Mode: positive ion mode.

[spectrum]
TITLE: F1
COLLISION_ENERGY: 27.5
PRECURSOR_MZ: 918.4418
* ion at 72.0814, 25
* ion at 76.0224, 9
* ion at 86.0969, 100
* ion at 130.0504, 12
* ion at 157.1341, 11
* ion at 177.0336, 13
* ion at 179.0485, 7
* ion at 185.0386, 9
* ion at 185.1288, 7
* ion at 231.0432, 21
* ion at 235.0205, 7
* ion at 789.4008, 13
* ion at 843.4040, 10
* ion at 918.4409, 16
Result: Neutral losses: C5H7NO3 to 789.4008. Fragments with one fitting formula: 157.1341 C8H17N2O+, 130.0504 C5H8NO3+, 86.0969 C5H12N+, 72.0814 C4H10N+. Possible markers: 86.0969 (leucine or isoleucine immonium).

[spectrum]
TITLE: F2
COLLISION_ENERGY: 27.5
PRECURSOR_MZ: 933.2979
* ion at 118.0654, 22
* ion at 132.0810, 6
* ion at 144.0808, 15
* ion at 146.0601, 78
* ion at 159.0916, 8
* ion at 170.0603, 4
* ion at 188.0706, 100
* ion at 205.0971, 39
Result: Fragments with one fitting formula: 159.0916 C10H11N2+, 144.0808 C10H10N+, 132.0810 C9H10N+, 118.0654 C8H8N+.

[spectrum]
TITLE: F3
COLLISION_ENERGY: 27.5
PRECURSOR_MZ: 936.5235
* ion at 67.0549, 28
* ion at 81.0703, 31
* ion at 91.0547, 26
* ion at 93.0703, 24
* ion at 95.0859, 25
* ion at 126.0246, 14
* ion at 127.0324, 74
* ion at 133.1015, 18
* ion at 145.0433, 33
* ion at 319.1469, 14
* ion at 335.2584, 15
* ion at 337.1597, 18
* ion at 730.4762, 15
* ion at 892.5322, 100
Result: Fragments with one fitting formula: 133.1015 C10H13+, 95.0859 C7H11+, 93.0703 C7H9+, 91.0547 C7H7+, 81.0703 C6H9+. Possible markers: 91.0547 (benzyl or tropylium).

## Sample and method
Organism listed for the study: Ginkgo biloba
MS platform: Q Exactive
Project: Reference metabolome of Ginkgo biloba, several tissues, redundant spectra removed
